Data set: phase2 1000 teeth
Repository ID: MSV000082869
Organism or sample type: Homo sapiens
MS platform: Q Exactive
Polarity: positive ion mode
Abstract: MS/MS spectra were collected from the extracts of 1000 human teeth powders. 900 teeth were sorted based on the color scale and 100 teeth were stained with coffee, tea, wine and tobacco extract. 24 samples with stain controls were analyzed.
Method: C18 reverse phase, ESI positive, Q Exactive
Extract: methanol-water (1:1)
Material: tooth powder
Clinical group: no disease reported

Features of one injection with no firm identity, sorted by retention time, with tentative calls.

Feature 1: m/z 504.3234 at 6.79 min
[263.0465,20] [C13H12O4P+],
[319.1093,44] [C17H20O4P+],
[375.1721,100] [C21H28O4P+],
[431.2345,41] [C25H36O4P+ (loss of C4H11N)],
[487.2972,26] [C29H44O4P+ (loss of NH3)]
-> Tentatively CC(C)(C)c1cc2c(c(C(C)(C)C)c1)OP(=O)(O)Oc1c(cc(C(C)(C)C)cc1C(C)(C)C)C2 (C29H43O4P, [M+NH4]+).
Ranked candidates for C29H43O4P [M+NH4]+: 63% CC(C)(C)c1cc2c(c(C(C)(C)C)c1)OP(=O)(O)Oc1c(cc(C(C)(C)C)cc1C(C)(C)C)C2; 37% none of these

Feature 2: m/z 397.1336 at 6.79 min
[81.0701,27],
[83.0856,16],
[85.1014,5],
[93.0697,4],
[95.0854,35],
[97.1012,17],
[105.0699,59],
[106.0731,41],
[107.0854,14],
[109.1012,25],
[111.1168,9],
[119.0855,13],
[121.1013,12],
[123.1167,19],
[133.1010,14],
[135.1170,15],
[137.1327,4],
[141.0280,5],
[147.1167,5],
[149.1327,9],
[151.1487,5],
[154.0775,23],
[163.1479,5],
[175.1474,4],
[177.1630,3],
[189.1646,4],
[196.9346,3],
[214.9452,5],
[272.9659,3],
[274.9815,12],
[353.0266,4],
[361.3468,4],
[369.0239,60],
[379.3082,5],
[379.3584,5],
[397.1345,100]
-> Small ions: 163.1479 C12H19+, 151.1487 C11H19+, 149.1327 C11H17+, 147.1167 C11H15+, 137.1327 C10H17+, 135.1170 C10H15+, 133.1010 C10H13+, 123.1167 C9H15+, 121.1013 C9H13+, 119.0855 C9H11+, 111.1168 C8H15+, 109.1012 C8H13+, 107.0854 C8H11+, 105.0699 C8H9+, 97.1012 C7H13+, 95.0854 C7H11+, 93.0697 C7H9+, 85.1014 C6H13+, 83.0856 C6H11+, 81.0701 C6H9+.

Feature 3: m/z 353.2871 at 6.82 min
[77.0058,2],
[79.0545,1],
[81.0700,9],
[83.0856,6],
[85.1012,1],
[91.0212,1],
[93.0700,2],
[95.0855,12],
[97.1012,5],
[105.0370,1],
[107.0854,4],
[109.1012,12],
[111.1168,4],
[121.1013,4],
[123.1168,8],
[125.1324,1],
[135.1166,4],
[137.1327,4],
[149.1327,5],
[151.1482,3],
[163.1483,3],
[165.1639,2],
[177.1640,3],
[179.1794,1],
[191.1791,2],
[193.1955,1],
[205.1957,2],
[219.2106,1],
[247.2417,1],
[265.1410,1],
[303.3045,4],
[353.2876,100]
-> Small ions: 165.1639 C12H21+, 163.1483 C12H19+, 151.1482 C11H19+, 149.1327 C11H17+, 137.1327 C10H17+, 135.1166 C10H15+, 125.1324 C9H17+, 123.1168 C9H15+, 121.1013 C9H13+, 111.1168 C8H15+, 109.1012 C8H13+, 107.0854 C8H11+, 97.1012 C7H13+, 95.0855 C7H11+, 93.0700 C7H9+, 85.1012 C6H13+, 83.0856 C6H11+, 81.0700 C6H9+, 79.0545 C6H7+. Formula candidates: C22H41OS+ (100% of fragment height).

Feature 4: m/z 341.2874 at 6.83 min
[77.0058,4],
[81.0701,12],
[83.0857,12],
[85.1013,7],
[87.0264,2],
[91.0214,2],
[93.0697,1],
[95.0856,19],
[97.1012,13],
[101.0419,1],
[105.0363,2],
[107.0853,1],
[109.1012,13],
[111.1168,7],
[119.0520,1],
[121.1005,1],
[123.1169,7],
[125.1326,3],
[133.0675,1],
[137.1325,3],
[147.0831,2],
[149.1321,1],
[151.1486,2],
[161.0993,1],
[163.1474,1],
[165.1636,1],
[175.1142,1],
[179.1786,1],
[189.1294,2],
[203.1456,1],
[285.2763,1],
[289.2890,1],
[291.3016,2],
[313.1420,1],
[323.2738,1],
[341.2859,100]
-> Small ions: 151.1486 C11H19+, 137.1325 C10H17+, 125.1326 C9H17+, 123.1169 C9H15+, 121.1005 C9H13+, 111.1168 C8H15+, 109.1012 C8H13+, 107.0853 C8H11+, 97.1012 C7H13+, 95.0856 C7H11+, 93.0697 C7H9+, 85.1013 C6H13+, 83.0857 C6H11+, 81.0701 C6H9+. Formula candidates: C21H41OS+ (94% of fragment height).

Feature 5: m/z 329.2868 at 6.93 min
[77.0058,3] [C2H5OS+],
[81.0701,5] [C6H9+],
[83.0857,13] [C6H11+],
[85.1013,4] [C6H13+],
[87.0264,8] [C4H7S+],
[91.0213,2] [C3H7OS+],
[95.0856,5] [C7H11+],
[97.1012,12] [C7H13+],
[101.0418,2] [C5H9S+],
[105.0368,1] [C4H9OS+],
[109.1013,3] [C8H13+],
[111.1169,5] [C8H15+],
[115.0578,1] [C6H11S+],
[123.1168,1] [C9H15+],
[125.1326,1] [C9H17+],
[129.0734,1] [C7H13S+],
[143.0888,1] [C8H15S+],
[161.0998,1] [C8H17OS+],
[171.1202,1] [C10H19S+],
[175.1151,1] [C9H19OS+],
[185.1360,1] [C11H21S+],
[189.1308,1] [C10H21OS+],
[203.1467,1] [C11H23OS+],
[213.1670,1] [C13H25S+],
[217.1618,1] [C12H25OS+],
[231.1779,1] [C13H27OS+ (loss of C7H14)],
[245.1922,1] [C14H29OS+ (loss of C6H12)],
[311.2769,3] [C20H39S+ (loss of H2O)],
[329.2872,100] [C20H41OS+ precursor]
-> Ion C20H41OS+, likely [M+H]+ of C20H40OS; structure open.

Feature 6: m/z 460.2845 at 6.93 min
[95.0853,1],
[107.0853,1] [C8H11+],
[109.1013,1],
[119.0856,10] [C9H11+],
[135.0808,2] [C9H11O+],
[137.0961,1] [C9H13O+],
[146.0964,2] [C10H12N+],
[162.0912,3] [C10H12NO+],
[165.0910,2] [C10H13O2+],
[252.1384,3] [C17H18NO+],
[266.1528,1] [C18H20NO+],
[280.1702,2] [C19H22NO+],
[294.1850,9] [C20H24NO+],
[295.1927,10] [C20H25NO+•],
[310.1803,3] [C20H24NO2+],
[312.1953,21] [C20H26NO2+],
[375.1831,1],
[402.2075,1] [C26H28NO3+ (loss of C4H10)],
[416.2219,10] [C27H30NO3+ (loss of C3H8)],
[417.2293,18] [C27H31NO3+•],
[418.2416,4],
[419.2458,1],
[432.2510,2] [C28H34NO3+ (loss of C2H4)],
[442.2765,1],
[444.2536,5] [C29H34NO3+ (loss of CH4)],
[445.2618,12] [C29H35NO3+•],
[460.2852,100] [C30H38NO3+ precursor]
-> Tentative composition C30H38NO3+. A better scan would help confirm this.

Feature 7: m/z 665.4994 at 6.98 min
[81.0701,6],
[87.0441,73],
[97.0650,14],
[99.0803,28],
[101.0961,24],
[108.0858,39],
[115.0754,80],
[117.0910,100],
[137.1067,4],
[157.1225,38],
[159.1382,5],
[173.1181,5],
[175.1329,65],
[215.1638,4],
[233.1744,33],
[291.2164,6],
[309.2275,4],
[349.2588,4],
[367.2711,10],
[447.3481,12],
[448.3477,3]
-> Formula candidates: C39H69O8+ (87% of fragment height). Top candidate: [M+H]+ of C39H68O8. If C39H69O8+: main product ions: 447.3481 C28H47O4+, 291.2164 C15H31O5+, 233.1744 C12H25O4+, 215.1638 C12H23O3+, 175.1329 C9H19O3+, 173.1181 C9H17O3+, 159.1382 C9H19O2+, 157.1225 C9H17O2+, 117.0910 C6H13O2+, 115.0754 C6H11O2+, 101.0961 C6H13O+, 99.0803 C6H11O+, 97.0650 C6H9O+, 87.0441 C4H7O2+, 81.0701 C6H9+.

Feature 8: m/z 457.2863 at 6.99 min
[81.0701,4],
[95.0856,7] [C7H11+],
[109.1012,4] [C8H13+],
[123.1167,4] [C9H15+],
[133.1014,3],
[135.1168,3],
[289.0983,19] [C16H18O3P+],
[345.1616,37] [C20H26O3P+],
[401.2242,100] [C24H34O3P+ (loss of C4H8)],
[457.2878,8] [C28H42O3P+ precursor]
-> Tentative composition C28H42O3P+.
Ranked candidates for C28H41O3P [M+H]+: 27% CC(C)(C)c1cc(C(C)(C)C)c2op(O)oc3c(C(C)(C)C)cc(C(C)(C)C)cc3c2c1; 73% none of these

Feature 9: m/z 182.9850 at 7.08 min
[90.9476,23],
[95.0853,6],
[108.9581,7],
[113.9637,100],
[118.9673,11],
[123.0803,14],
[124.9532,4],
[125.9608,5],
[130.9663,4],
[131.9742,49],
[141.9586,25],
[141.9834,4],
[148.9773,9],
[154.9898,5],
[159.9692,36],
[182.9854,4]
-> Reads as inorganic or metal-containing ion.

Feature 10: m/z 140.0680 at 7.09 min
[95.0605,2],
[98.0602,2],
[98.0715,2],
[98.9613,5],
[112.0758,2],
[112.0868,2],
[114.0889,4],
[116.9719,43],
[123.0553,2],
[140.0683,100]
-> Reads as inorganic or metal-containing ion. A better scan would help confirm this.

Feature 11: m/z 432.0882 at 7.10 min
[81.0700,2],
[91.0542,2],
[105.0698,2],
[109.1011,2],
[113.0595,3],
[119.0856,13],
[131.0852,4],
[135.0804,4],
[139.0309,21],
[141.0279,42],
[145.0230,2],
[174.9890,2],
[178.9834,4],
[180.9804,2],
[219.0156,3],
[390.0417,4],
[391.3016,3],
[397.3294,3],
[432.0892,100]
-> Small ions: 131.0852 C10H11+, 119.0856 C9H11+, 109.1011 C8H13+, 91.0542 C7H7+.

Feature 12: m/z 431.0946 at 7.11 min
[81.0701,9] [C6H9+],
[91.0545,2] [C7H7+],
[91.9115,2],
[93.0701,5] [C7H9+],
[95.0856,13] [C7H11+],
[97.1012,4] [C7H13+],
[105.0698,5] [C8H9+],
[107.0857,6] [C8H11+],
[109.1014,10] [C8H13+],
[111.1168,2] [C8H15+],
[119.0856,2] [C9H11+],
[121.1011,7] [C9H13+],
[123.0808,2] [C8H11O+],
[123.1167,9] [C9H15+],
[133.1016,4] [C10H13+],
[135.1169,6] [C10H15+],
[137.1330,2],
[139.0310,28],
[140.0345,14],
[141.0279,15],
[142.0316,6],
[147.1172,2] [C11H15+],
[149.1324,6] [C11H17+],
[159.1169,2] [C12H15+],
[161.1330,4] [C12H17+],
[163.1487,2],
[178.9827,2] [C4H3O8+],
[189.1638,2],
[217.1956,2],
[245.2269,1],
[375.1715,1],
[390.2867,2],
[395.3705,2],
[413.3414,6],
[413.3848,1],
[431.0953,100] [C19H20NaO10+ precursor]
-> Tentative composition C19H20NaO10+. A better scan would help confirm this.

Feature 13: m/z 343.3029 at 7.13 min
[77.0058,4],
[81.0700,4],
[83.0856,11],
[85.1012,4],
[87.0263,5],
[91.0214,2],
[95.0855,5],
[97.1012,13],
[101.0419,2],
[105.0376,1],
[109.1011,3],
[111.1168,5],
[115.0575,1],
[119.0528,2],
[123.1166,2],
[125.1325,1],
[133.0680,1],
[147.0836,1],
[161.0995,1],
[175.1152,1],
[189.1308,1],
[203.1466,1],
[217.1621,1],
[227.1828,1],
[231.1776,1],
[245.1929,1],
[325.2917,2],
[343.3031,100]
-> Losses from the precursor: H2O to 325.2917. Formula candidates: C21H43OS+ (100% of fragment height). Top candidate: [M+H]+ of C21H42OS. If C21H43OS+: peaks explained: 325.2917 C21H41S+, 245.1929 C14H29OS+, 231.1776 C13H27OS+, 227.1828 C14H27S+, 217.1621 C12H25OS+, 203.1466 C11H23OS+, 189.1308 C10H21OS+, 175.1152 C9H19OS+, 161.0995 C8H17OS+, 147.0836 C7H15OS+, 133.0680 C6H13OS+, 125.1325 C9H17+, 123.1166 C9H15+, 119.0528 C5H11OS+, 115.0575 C6H11S+, 111.1168 C8H15+, 109.1011 C8H13+, 105.0376 C4H9OS+, 101.0419 C5H9S+, 97.1012 C7H13+, 95.0855 C7H11+, 91.0214 C3H7OS+, 87.0263 C4H7S+, 85.1012 C6H13+, 83.0856 C6H11+, 81.0700 C6H9+, 77.0058 C2H5OS+.

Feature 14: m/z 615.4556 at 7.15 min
[80.0546,7],
[83.0856,4],
[85.1013,14] [C6H13+],
[87.0441,15] [C4H7O2+],
[89.0598,100],
[97.1012,5] [C7H13+],
[102.0676,6],
[117.0910,9] [C6H13O2+],
[124.0807,4],
[131.0703,4] [C6H11O3+],
[133.0859,57],
[155.0992,4],
[177.1122,23],
[199.1250,6],
[221.1385,6],
[337.2350,6] [C18H34NaO4+],
[447.3474,4],
[615.4600,32] [C36H64NaO6+ precursor]
-> Tentative composition C36H64NaO6+. A better scan would help confirm this.

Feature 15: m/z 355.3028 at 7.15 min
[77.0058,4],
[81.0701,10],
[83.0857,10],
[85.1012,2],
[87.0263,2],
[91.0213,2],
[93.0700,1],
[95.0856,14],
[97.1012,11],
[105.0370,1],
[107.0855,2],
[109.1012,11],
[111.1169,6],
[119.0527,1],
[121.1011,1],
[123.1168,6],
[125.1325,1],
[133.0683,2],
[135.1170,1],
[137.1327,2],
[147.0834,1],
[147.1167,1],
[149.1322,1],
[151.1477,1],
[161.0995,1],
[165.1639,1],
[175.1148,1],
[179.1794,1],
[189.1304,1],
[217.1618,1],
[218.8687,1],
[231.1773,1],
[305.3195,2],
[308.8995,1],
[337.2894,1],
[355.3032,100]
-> Formula candidates: C22H43OS+ (94% of fragment height). If C22H43OS+: fragments: 305.3195 C22H41+, 231.1773 C13H27OS+, 217.1618 C12H25OS+, 189.1304 C10H21OS+, 179.1794 C13H23+, 175.1148 C9H19OS+, 165.1639 C12H21+, 161.0995 C8H17OS+, 151.1477 C11H19+, 149.1322 C11H17+, 147.1167 C11H15+, 147.0834 C7H15OS+, 137.1327 C10H17+, 135.1170 C10H15+, 133.0683 C6H13OS+, 125.1325 C9H17+, 123.1168 C9H15+, 121.1011 C9H13+, 119.0527 C5H11OS+, 111.1169 C8H15+, 109.1012 C8H13+, 107.0855 C8H11+, 105.0370 C4H9OS+, 97.1012 C7H13+, 95.0856 C7H11+, 93.0700 C7H9+, 91.0213 C3H7OS+, 87.0263 C4H7S+, 85.1012 C6H13+, 83.0857 C6H11+, 81.0701 C6H9+, 77.0058 C2H5OS+.

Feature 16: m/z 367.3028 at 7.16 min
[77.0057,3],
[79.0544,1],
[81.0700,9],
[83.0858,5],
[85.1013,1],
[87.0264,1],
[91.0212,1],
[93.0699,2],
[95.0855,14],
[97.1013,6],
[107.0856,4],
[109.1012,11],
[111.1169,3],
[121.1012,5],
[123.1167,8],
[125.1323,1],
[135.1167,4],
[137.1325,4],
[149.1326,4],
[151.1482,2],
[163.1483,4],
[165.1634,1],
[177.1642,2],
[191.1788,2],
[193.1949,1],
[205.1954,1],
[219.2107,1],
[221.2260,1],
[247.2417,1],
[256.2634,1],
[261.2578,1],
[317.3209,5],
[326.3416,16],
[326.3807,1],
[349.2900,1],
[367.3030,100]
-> Small ions: 165.1634 C12H21+, 163.1483 C12H19+, 151.1482 C11H19+, 149.1326 C11H17+, 137.1325 C10H17+, 135.1167 C10H15+, 125.1323 C9H17+, 123.1167 C9H15+, 121.1012 C9H13+, 111.1169 C8H15+, 109.1012 C8H13+, 107.0856 C8H11+, 97.1013 C7H13+, 95.0855 C7H11+, 93.0699 C7H9+, 85.1013 C6H13+, 83.0858 C6H11+, 81.0700 C6H9+, 79.0544 C6H7+.
